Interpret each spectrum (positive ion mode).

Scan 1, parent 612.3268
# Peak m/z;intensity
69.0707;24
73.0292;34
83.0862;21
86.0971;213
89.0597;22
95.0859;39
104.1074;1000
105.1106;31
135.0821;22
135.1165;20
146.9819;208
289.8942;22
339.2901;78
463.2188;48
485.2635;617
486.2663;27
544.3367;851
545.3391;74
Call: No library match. No formula scored well. By mass alone: 104.1074 C5H14NO+, 86.0971 C5H12N+. Commonly read as 104.1074 (choline), 86.0971 (leucine or isoleucine immonium), though other structures fit. Observed at 247 s.

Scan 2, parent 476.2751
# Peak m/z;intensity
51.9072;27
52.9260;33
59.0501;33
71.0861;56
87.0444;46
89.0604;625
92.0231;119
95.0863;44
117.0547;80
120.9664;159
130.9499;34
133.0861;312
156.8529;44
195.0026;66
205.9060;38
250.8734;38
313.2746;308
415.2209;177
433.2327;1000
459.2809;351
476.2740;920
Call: Tentatively the lipid LPE 16:0 (C21H44NO7P, [M+Na]+). Observed at 247 s.
Assigned peaks: 476.2740: C21H44NNaO7P+ (precursor); 433.2327: C19H39NaO7P+ (loss of C2H5N); 313.2746: C19H37O3+ (loss of C2H7NNaO4P); 195.0026: C3H9NaO6P+; 133.0861: C6H13O3+; 117.0547: C5H9O3+; 95.0863: C7H11+; 89.0604: C4H9O2+; 87.0444: C4H7O2+; 71.0861: C5H11+

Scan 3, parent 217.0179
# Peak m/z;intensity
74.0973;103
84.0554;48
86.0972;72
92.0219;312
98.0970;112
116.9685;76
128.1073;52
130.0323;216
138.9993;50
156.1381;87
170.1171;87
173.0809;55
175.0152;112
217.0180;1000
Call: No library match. No formula scored well. Observed at 248 s.

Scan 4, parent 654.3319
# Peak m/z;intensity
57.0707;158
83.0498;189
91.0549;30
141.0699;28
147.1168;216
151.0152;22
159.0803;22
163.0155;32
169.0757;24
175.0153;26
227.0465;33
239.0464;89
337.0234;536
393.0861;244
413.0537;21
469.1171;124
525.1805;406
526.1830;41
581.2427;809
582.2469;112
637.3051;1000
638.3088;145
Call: Ion formula probably C33H54NO8P2+. Observed at 248 s.

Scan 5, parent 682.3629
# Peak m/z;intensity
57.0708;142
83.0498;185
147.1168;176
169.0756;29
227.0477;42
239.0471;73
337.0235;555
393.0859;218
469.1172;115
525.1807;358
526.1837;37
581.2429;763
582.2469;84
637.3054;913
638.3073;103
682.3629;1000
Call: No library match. No formula scored well. By mass alone: 147.1168 C11H15+, 83.0498 C5H7O+. Observed at 248 s.

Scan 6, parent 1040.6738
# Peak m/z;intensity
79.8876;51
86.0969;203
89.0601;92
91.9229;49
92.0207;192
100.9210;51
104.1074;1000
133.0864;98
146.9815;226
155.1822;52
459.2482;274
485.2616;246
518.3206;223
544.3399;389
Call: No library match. No formula scored well. By mass alone: 133.0864 C6H13O3+, 104.1074 C5H14NO+, 89.0601 C4H9O2+, 86.0969 C5H12N+. Commonly read as 104.1074 (choline), 86.0969 (leucine or isoleucine immonium), though other structures fit. Observed at 249 s.

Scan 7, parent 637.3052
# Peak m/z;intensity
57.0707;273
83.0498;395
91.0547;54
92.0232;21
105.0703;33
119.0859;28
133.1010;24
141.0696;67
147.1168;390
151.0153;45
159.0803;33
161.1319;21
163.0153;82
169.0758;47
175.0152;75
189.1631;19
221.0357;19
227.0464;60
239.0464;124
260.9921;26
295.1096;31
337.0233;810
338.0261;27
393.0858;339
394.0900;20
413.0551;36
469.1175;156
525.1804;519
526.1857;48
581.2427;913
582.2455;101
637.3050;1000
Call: Ion formula probably C33H51O8P2+. Observed at 250 s.

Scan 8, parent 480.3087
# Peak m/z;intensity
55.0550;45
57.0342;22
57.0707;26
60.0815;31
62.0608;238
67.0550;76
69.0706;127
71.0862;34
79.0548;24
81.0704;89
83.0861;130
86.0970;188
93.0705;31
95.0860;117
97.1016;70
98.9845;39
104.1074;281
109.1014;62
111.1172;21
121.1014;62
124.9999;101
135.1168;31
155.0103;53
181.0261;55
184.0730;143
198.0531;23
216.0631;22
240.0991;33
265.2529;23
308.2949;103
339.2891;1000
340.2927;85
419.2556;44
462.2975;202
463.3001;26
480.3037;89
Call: Ion formula C23H47NO7P+; adduct and structure open. Class: Glycerophospholipids. Observed at 251 s.
Assigned peaks: 308.2949: C20H38NO+ (loss of C3H9O6P); 184.0730: C5H15NO4P+; 181.0261: C5H10O5P+; 155.0103: C3H8O5P+; 124.9999: C2H6O4P+; 121.1014: C9H13+; 109.1014: C8H13+; 104.1074: C5H14NO+; 97.1016: C7H13+; 95.0860: C7H11+; 86.0970: C5H12N+; 83.0861: C6H11+; 81.0704: C6H9+; 69.0706: C5H9+; 67.0550: C5H7+; 62.0608: C2H8NO+; 55.0550: C4H7+

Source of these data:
Organism: Homo sapiens
Acquired on: Q-Exactive MS
Study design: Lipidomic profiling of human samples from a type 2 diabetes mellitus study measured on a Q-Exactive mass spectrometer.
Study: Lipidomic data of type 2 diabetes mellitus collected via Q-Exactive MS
Keywords: metabolomics
Accession: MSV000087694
